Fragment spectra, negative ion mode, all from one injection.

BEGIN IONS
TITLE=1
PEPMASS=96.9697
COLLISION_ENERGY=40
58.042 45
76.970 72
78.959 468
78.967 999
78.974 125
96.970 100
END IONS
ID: Likely inorganic or metal-containing ion. It comes off at 1453 s.

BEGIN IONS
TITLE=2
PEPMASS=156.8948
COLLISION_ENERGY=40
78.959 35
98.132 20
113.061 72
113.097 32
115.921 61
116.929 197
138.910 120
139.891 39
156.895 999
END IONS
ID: Likely inorganic or metal-containing ion. The spectrum may be mixed. It comes off at 1457 s.

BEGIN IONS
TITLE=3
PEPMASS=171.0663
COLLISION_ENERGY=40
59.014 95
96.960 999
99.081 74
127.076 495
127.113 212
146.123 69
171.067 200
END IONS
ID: The ion is C8H11O4-. The spectrum may be mixed. It comes off at 1461 s.

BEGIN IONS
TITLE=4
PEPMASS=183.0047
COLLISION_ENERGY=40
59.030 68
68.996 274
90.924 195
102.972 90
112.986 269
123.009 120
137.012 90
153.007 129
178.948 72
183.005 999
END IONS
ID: Tentative composition C6H3N2O5-. This spectrum alone may not be enough to confirm it. The spectrum may be mixed. It comes off at 1461 s.

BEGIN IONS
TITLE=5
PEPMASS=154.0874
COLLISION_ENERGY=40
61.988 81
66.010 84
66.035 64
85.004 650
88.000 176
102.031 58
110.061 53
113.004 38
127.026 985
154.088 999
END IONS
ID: No confident formula. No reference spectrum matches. It comes off at 1448 s.

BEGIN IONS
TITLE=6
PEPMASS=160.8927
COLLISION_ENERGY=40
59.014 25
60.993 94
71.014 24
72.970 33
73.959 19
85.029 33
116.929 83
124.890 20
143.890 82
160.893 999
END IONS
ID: No confident formula. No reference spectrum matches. It comes off at 1446 s.

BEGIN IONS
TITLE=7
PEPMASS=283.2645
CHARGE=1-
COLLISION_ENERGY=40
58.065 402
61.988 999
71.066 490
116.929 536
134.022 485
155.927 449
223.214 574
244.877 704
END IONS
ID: Tentative composition C18H35O2-. Much of the strong signal is not assigned to this ion. It comes off at 1451 s.

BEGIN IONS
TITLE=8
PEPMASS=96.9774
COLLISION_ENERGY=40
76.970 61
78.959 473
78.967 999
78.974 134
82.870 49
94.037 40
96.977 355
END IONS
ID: Likely inorganic or metal-containing ion. The spectrum may be mixed. It comes off at 1463 s.

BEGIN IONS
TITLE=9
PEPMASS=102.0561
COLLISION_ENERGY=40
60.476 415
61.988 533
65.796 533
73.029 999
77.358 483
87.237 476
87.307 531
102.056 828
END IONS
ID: The ion is C4H8NO2-. Much of the strong signal is not assigned to this ion. It comes off at 1447 s.

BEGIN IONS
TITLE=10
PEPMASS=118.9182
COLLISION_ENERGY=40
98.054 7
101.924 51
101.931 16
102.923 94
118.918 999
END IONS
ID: Likely inorganic or metal-containing ion. It comes off at 1452 s.

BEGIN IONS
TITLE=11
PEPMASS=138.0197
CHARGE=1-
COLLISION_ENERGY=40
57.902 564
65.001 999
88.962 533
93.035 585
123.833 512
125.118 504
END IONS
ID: Ion C6H4NO3-, likely [M-H]- of C6H5NO3; structure open. It comes off at 1460 s.

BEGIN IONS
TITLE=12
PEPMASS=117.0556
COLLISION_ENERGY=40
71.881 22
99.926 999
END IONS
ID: Tentative composition C5H9O3-. The spectrum may be mixed. It comes off at 1448 s.

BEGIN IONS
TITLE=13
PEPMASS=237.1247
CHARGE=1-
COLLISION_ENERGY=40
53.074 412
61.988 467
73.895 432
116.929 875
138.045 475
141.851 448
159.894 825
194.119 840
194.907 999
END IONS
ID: The ion is C12H17N2O3-. Much of the strong signal is not assigned to this ion. It comes off at 1450 s.

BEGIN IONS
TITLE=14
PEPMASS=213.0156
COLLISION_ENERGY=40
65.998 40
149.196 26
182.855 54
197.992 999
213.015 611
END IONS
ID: Ion C7H5N2O6-, likely [M-H]- of C7H6N2O6; structure open. It comes off at 1448 s.
Peak assignments: 65.998 C3NO- | 213.015 precursor

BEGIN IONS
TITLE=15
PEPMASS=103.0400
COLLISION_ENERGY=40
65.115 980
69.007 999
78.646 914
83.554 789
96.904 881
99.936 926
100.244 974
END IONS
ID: Tentative composition C4H7O3-. Much of the strong signal is not assigned to this ion. It comes off at 1466 s.

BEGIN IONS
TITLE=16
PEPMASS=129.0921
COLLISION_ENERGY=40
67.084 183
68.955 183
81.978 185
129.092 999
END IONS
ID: Tentative composition C7H13O2-. It comes off at 1449 s.

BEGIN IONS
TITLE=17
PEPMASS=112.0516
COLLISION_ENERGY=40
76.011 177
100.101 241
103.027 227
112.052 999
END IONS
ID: Tentative composition C4H6N3O-. It comes off at 1458 s.

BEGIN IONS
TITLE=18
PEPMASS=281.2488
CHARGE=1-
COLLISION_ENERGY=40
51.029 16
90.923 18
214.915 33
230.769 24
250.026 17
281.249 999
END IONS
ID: Tentative composition C18H33O2-. It comes off at 1450 s.

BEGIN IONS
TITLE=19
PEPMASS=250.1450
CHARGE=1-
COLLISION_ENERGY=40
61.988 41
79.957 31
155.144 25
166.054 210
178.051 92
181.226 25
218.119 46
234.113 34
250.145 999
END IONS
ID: Tentative composition C14H20NO3-. It comes off at 1459 s.

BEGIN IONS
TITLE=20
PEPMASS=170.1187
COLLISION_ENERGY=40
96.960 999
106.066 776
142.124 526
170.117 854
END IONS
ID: Ion C9H16NO2-, likely [M-H]- of C9H17NO2; structure open. The spectrum may be mixed. It comes off at 1466 s.
Peak assignments: 106.066 C7H8N- (loss of C2H8O2) | 142.124 C8H16NO- (loss of CO) | 170.117 precursor

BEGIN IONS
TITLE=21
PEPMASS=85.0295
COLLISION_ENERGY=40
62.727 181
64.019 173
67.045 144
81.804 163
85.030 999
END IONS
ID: Tentative composition C4H5O2-. This ion alone may not settle the call. It comes off at 1466 s.

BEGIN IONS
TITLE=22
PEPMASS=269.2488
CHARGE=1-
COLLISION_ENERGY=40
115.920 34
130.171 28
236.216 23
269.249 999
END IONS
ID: Tentative composition C17H33O2-. It comes off at 1451 s.

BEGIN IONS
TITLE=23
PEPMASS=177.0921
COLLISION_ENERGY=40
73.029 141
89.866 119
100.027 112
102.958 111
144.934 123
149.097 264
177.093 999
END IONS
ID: Ion C11H13O2-, likely [M-H]- of C11H14O2; structure open. It comes off at 1453 s.

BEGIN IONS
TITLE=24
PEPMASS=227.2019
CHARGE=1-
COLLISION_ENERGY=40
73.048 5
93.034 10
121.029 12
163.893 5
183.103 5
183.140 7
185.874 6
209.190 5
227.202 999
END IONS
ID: The ion is C14H27O2-. This scan alone may not settle the call. It comes off at 1450 s.

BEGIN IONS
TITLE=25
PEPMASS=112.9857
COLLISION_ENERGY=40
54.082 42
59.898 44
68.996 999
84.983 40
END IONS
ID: [M-H]- of C2HF3O2, probably Trifluoroacetic acid, O=C(O)C(F)(F)F. Class: Carboxylic acids and derivatives. It comes off at 1448 s.
Possible structures for C2HF3O2 [M-H]- (probability): 0.76 Trifluoroacetic acid, O=C(O)C(F)(F)F | 0.24 other
Peak assignments: 68.996 CF3- (loss of CO2)

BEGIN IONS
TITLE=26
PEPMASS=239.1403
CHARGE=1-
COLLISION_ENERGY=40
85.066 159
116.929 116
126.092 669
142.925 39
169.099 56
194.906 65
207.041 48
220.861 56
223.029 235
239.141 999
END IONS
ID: Tentative composition C12H19N2O3-. It comes off at 1453 s.
Peak assignments: 85.066 C5H9O- | 126.092 C7H12NO- | 169.099 C8H13N2O2- (loss of C4H6O) | 239.141 precursor

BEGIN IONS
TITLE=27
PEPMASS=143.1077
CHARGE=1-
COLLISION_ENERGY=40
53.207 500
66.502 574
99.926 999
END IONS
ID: The ion is C8H15O2-. This scan alone may not settle the call. Much of the strong signal is not assigned to this ion. It comes off at 1458 s.

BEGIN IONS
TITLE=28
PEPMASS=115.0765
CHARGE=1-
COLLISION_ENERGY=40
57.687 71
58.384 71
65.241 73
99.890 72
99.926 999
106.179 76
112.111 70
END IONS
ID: The ion is C6H11O2-. Much of the strong signal is not assigned to this ion. It comes off at 1448 s.

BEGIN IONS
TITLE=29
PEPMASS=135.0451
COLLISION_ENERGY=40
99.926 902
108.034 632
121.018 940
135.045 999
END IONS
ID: Tentative composition C8H7O2-. The spectrum may be mixed. It comes off at 1452 s.

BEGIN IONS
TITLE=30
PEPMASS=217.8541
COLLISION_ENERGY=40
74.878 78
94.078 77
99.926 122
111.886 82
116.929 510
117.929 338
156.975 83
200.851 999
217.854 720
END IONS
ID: Likely inorganic or metal-containing ion. It comes off at 1451 s.

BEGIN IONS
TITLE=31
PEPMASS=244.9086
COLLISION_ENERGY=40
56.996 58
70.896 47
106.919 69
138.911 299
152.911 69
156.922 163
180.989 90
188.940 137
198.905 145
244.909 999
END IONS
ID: Likely inorganic or metal-containing ion. It comes off at 1468 s.

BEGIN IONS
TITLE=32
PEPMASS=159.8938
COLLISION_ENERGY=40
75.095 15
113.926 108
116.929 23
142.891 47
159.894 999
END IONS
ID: Likely inorganic or metal-containing ion. It comes off at 1455 s.

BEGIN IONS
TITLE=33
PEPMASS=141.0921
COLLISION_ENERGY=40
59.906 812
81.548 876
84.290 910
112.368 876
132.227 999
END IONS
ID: Tentative composition C8H13O2-. Possibly formed in the source. Much of the strong signal is not assigned to this ion. The spectrum may be mixed. It comes off at 1465 s.

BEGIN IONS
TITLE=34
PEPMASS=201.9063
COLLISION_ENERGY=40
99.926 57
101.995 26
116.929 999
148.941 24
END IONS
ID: Likely inorganic or metal-containing ion. It comes off at 1454 s.

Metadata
Instrument: Thermo Q Exactive HF-X Orbitrap
Preparation in this study: Serum extracted with 10 volumes ice-cold 80% methanol with 13C6-hippuric acid internal standard; HILIC (SeQuant ZIC-pHILIC) LC-MS on Q Exactive HF-X, full MS with polarity switching; pooled QC with data-dependent MS/MS.
Sample: method: negative ion data-dependent MS/MS; run type: pooled QC; chromatography: HILIC; SeQuant ZIC- pHILIC (150 x 2.1mm,5um); material: Blood (serum)
Dataset: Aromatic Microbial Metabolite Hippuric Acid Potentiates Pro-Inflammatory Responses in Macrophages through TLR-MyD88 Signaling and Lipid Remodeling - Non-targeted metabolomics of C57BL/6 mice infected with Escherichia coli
